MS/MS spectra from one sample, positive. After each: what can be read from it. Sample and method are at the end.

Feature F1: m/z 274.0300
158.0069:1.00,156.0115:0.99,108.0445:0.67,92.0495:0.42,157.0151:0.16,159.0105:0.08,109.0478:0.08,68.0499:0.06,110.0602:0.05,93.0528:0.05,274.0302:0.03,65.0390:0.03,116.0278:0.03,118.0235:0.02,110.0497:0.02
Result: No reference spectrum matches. Tentative formulas, best first: C12H8N3O3S+ (97% of fragment height). Fragments with one fitting formula: 68.0499 C4H6N+. Observed at 128 s.

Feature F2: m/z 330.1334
240.1020:1.00 C15H14NO2+ loss of C3H6O3,286.1435:0.64 C17H20NO3+ loss of CO2,330.1336:0.17 precursor,241.1054:0.16,287.1469:0.12,59.0609:0.09,212.1074:0.06 C14H14NO+,284.0909:0.04,312.1233:0.03,60.0560:0.03,198.0903:0.02
Result: Likely formula C18H19NO5 ([M+H]+, ion C18H20NO5+). Confidence 0.74. Observed at 129 s.

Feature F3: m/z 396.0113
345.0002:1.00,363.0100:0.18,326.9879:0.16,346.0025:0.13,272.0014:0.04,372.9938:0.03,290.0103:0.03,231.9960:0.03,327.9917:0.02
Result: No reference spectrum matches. Tentative formulas, best first: C18H10N3O4S2+ (95% of fragment height). Observed at 130 s.

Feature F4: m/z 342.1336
298.1433:1.00 C16H21NNaO3+ loss of CO2,58.0656:0.47 C3H8N+,252.1015:0.28,270.1127:0.28,299.1471:0.24,224.1071:0.19,342.1344:0.13 precursor,253.1060:0.06,310.1279:0.05,179.0856:0.04 C14H11+,163.0752:0.04,306.1483:0.04,156.0430:0.03,210.0943:0.03
Result: Likely formula C17H21NO5 ([M+Na]+, ion C17H21NNaO5+). Another ion of the same compound would help confirm this. Confidence 0.73. Observed at 133 s.

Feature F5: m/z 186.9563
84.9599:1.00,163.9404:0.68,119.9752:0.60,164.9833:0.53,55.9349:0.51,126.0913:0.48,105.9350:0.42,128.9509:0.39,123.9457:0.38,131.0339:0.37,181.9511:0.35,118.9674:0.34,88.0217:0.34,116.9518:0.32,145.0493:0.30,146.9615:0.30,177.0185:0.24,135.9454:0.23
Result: Reads as inorganic or metal-containing ion. Confidence 0.80. Observed at 134 s.

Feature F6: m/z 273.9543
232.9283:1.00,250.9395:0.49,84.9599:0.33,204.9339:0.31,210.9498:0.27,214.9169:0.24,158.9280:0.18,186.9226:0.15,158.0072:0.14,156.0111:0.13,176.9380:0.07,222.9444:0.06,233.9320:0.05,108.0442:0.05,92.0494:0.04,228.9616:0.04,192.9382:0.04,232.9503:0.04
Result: Reads as inorganic or metal-containing ion. Confidence 0.80. Observed at 136 s.

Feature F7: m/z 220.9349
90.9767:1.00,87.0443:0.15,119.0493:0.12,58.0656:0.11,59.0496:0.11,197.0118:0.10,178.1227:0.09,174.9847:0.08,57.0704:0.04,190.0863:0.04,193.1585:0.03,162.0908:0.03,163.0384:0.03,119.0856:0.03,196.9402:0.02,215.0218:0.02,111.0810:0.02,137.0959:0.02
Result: Reads as inorganic or metal-containing ion. A better scan would help confirm this. Confidence 0.77. Observed at 138 s.

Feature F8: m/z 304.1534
304.1538:1.00 precursor,276.1226:0.19 C15H18NO4+ loss of C2H4,111.1168:0.06 C8H15+,258.1124:0.05 C15H16NO3+ loss of C2H6O,90.9766:0.04,277.1273:0.04,217.1084:0.03,69.0703:0.01 C5H9+,216.1009:0.01 C13H14NO2+ loss of C4H8O2,296.3436:0.01,253.8846:0.01,58.0667:0.01 C3H8N+
Result: Likely formula C17H21NO4 ([M+H]+, ion C17H22NO4+). Confidence 0.82. Observed at 139 s.

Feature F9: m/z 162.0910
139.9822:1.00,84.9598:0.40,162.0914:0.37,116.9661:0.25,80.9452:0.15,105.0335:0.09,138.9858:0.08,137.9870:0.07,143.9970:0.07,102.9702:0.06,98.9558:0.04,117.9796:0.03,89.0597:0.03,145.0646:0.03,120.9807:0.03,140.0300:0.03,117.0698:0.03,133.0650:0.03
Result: The ion is C10H12NO+. Much of the strong signal is not assigned to this ion. Observed at 142 s.

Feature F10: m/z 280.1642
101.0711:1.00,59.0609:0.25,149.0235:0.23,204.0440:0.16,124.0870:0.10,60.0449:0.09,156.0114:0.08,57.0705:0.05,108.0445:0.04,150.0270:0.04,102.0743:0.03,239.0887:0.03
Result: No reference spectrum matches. No confident formula. Fragments with one fitting formula: 101.0711 C4H9N2O+, 60.0449 C2H6NO+, 59.0609 C2H7N2+. Observed at 142 s.

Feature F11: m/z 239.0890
239.0892:1.00 precursor,59.0609:0.16,59.0497:0.16 C3H7O+,105.0336:0.15 C7H5O+,89.0599:0.14 C4H9O2+,163.0752:0.09 C10H11O2+ loss of H5NaO3,87.0440:0.08 C4H7O2+,60.0812:0.08,195.1229:0.08,133.0861:0.04 C6H13O3+,174.9918:0.03,84.9599:0.03,101.0601:0.02 C5H9O2+,221.1392:0.02,197.0124:0.02,72.0272:0.02,109.1016:0.02 C8H13+,142.9334:0.02
Result: Likely formula C10H16O5 ([M+Na]+, ion C10H16NaO5+). A better scan would help confirm this. Confidence 0.85. Observed at 143 s.

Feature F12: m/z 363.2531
57.0704:1.00 C4H9+,149.0234:0.82 C8H5O3+,358.9888:0.22,318.0963:0.21,336.1089:0.11,90.9768:0.07,340.9145:0.06,129.1622:0.05,255.7258:0.05,232.9277:0.05,268.8313:0.05,250.9400:0.05,302.1809:0.05,76.0163:0.04
Result: [M+H]+ of C22H34O4; a weak lead is Diheptyl phthalate, CCCCCCCOC(=O)c1ccccc1C(=O)OCCCCCCC or something close to it. Class: Benzene and substituted derivatives. Confidence 0.53. Observed at 144 s.
Candidates for C22H34O4 [M+H]+, with the chance of each: 0.26 Diisoheptyl phthalate, CC(C)CCCCOC(=O)c1ccccc1C(=O)OCCCCC(C)C; 0.11 Diheptyl phthalate, CCCCCCCOC(=O)c1ccccc1C(=O)OCCCCCCC; 0.04 bis(4-methylhexyl) benzene-1,2-dicarboxylate, CCC(C)CCCOC(=O)c1ccccc1C(=O)OCCCC(C)CC; 0.59 other

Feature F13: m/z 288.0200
156.0114:1.00 C6H6NO2S+,108.0444:0.41 C6H6NO+,92.0495:0.28 C6H6N+,158.0068:0.19,157.0150:0.10,109.0478:0.03,132.0137:0.03,68.0499:0.02,288.0200:0.02 precursor,93.0528:0.02,110.0600:0.02
Result: [M+H]+ of C10H10ClN3O3S; best candidate, uncertain: Cc1onc(NS(=O)(=O)c2ccc(N)cc2)c1Cl. Confidence 0.67. Observed at 145 s.
Candidates for C10H10ClN3O3S [M+H]+, with the chance of each: 0.67 Cc1onc(NS(=O)(=O)c2ccc(N)cc2)c1Cl; 0.33 other

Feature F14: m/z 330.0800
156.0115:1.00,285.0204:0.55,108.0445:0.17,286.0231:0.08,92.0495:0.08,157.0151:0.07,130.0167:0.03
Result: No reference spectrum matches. Tentative formulas, best first: C17H16NO4S+ (86% of fragment height). The first would be C17H15NO4S as [M+H]+. If C17H16NO4S+: peaks explained: 285.0204 C15H9O4S+, 156.0115 C6H6NO2S+, 108.0445 C6H6NO+, 92.0495 C6H6N+. Losses from the precursor: C2H7N to 285.0204. Observed at 145 s.

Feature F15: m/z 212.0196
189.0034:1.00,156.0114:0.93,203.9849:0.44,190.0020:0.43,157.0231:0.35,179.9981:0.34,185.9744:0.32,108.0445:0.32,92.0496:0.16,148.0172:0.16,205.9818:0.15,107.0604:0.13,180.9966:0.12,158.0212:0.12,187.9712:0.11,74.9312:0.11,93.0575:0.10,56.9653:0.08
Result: Reads as iron adduct ion (FeC8H14NS+). Confidence 0.88. Observed at 145 s.

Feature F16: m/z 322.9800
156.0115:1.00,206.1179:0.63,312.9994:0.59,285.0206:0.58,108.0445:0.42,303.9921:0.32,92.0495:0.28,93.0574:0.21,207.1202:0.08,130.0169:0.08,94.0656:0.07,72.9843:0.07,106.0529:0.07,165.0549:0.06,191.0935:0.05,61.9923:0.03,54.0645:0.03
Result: Best ion formula, uncertain: C7H8ClN6O3S2+. Much of the strong signal is not assigned to this ion. Observed at 146 s.

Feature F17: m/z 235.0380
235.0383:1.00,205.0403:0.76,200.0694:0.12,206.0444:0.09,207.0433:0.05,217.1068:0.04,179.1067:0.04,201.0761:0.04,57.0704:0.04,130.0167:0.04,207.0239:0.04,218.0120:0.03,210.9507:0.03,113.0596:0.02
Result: Best ion formula, uncertain: C10H12KO4+. Another ion of the same compound would help confirm this. Observed at 147 s.

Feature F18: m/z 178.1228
178.1227:1.00 precursor,119.0492:0.39 C8H7O+ loss of C3H9N,58.0657:0.18 C3H8N+,59.0497:0.17 C3H7O+,149.0237:0.16,128.9507:0.13,91.0543:0.13 C7H7+ loss of C4H9NO,146.9613:0.08,105.0336:0.07 C7H5O+ loss of C4H11N,135.9452:0.06,73.0287:0.06,155.9746:0.04,153.9560:0.04,88.9686:0.03,55.9349:0.03,125.9612:0.02,88.0216:0.02,120.0529:0.02
Result: [M]+ of C11H16NO; best candidate, uncertain: trimethyl(phenacyl)azanium, C[N+](C)(C)CC(=O)c1ccccc1. Confidence 0.62. Observed at 148 s.
Candidates for C11H16NO [M]+, with the chance of each: 0.62 trimethyl(phenacyl)azanium, C[N+](C)(C)CC(=O)c1ccccc1; 0.38 other

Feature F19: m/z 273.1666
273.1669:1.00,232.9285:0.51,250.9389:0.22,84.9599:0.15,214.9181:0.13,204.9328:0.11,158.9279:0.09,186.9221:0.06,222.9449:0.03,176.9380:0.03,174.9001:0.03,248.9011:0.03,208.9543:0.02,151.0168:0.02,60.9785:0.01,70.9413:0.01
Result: Reads as inorganic or metal-containing ion. Confidence 0.80. Observed at 149 s.

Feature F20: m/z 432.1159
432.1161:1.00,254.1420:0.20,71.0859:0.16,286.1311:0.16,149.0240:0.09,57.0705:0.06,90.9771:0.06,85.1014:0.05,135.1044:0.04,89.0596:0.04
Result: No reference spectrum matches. No confident formula. Fragments with one fitting formula: 89.0596 C4H9O2+, 85.1014 C6H13+, 71.0859 C5H11+, 57.0705 C4H9+. Possible markers: 89.0596 (polyethylene glycol unit). Observed at 150 s.

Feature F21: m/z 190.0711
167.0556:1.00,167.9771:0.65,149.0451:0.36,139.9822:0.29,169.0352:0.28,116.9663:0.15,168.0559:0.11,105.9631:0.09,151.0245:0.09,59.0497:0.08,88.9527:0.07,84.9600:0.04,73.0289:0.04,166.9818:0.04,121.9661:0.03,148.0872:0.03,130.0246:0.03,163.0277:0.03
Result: Reads as siloxane background ion. Confidence 0.95. Observed at 150 s.

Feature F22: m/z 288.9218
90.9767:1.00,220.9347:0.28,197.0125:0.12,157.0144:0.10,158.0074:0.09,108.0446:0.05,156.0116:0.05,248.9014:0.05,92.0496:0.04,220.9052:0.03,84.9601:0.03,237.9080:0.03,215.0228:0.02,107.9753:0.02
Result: Reads as inorganic or metal-containing ion. Confidence 0.80. Observed at 151 s.

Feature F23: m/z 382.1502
338.1596:1.00 C17H24NO6+ loss of CO2,222.1131:0.76 C12H16NO3+,292.1181:0.52 C15H18NO5+ loss of C3H6O3,382.1498:0.26 precursor,204.1021:0.26 C12H14NO2+,339.1639:0.20,176.1070:0.16 C11H14NO+,292.1508:0.12,194.0811:0.10 C10H12NO3+,80.9480:0.07,327.2655:0.05,83.9920:0.05
Result: Likely formula C18H23NO8 ([M+H]+, ion C18H24NO8+). Confidence 0.84. Observed at 152 s.

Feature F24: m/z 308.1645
308.1645:1.00 precursor,72.0812:0.22 C4H10N+,59.0497:0.06 C3H7O+,235.0760:0.05 C16H11O2+ loss of C4H11N,277.8551:0.04,86.0968:0.04 C5H12N+,166.1010:0.04,171.9569:0.03,58.0657:0.03 C3H8N+
Result: Best ion formula, uncertain: C20H22NO2+. A better scan would help confirm this. Confidence 0.73. Observed at 152 s.

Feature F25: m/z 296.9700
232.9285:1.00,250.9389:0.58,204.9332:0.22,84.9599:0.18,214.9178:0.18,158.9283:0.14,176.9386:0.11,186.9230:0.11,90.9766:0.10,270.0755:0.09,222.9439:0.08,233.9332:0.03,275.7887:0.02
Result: Reads as inorganic or metal-containing ion. Confidence 0.80. Observed at 153 s.

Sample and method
Acquired on: Q Exactive
This injection: run type: standard; material: sulfa drug standard mix (sulfamethazine, sulfamethizole, sulfachloropyridazine, amitriptyline, coumarin 314)
Project: ONR RatStudy
Keywords: Sleep Deprivation
Accession: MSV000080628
